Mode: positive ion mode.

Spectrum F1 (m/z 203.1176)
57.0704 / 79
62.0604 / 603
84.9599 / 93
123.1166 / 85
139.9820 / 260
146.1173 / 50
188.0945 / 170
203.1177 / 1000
Low-mass fragments fit 123.1166 C9H15+, 62.0604 C2H8NO+, 57.0704 C4H9+. Formula: undetermined. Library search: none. RT 1.8 min.

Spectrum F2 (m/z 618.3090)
72.0811 / 319 (C4H10N+)
86.0965 / 1000 (C5H12N+)
102.0550 / 323 (C4H8NO2+)
118.0861 / 270 (C5H12NO2+)
129.1021 / 144 (C6H13N2O+)
169.0607 / 66 (C7H9N2O3+)
173.1280 / 145 (C8H17N2O2+)
175.1076 / 317 (C7H15N2O3+)
183.1125 / 180 (C9H15N2O2+)
198.0872 / 75 (C8H12N3O3+)
199.0708 / 72 (C8H11N2O4+)
201.1229 / 170 (C9H17N2O3+)
217.0821 / 184 (C8H13N2O5+)
232.1290 / 71 (C9H18N3O4+)
274.1018 / 79
283.1036 / 69 (C11H15N4O5+)
354.1762 / 66
400.1863 / 59
C25H44N7O11+; most likely C25H43N7O11 as [M+H]+. No structure assigned. RT 1.8 min.

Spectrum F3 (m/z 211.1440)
82.0652 / 368 (C5H8N+ (loss of C6H11NO2))
84.0808 / 945 (C5H10N+ (loss of C6H9NO2))
96.0806 / 43 (C6H10N+ (loss of C5H9NO2))
113.9636 / 127
128.9509 / 60
130.0862 / 308 (C6H12NO2+ (loss of C5H7N))
148.1120 / 1000 (C10H14N+ (loss of CH5NO2))
149.1154 / 53
166.1226 / 252 (C10H16NO+ (loss of CH3NO))
171.0990 / 228
188.9234 / 106
193.9295 / 163
211.1440 / 828 (C11H19N2O2+ (precursor))
C11H19N2O2+; most likely C11H18N2O2 as [M+H]+. No structure assigned. RT 1.8 min.

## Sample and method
Organism: Mus musculus
Instrument: Q Exactive
Strain: C57BL/6N
Health: healthy
Material: serum
Treatment: control (no sleep deprivation)
Method: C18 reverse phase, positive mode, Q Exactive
Extract: methanol-water (4:1)
Data set: ONR Primary - plasma
Tags: sleep, GNPS, plasma, metabolomics
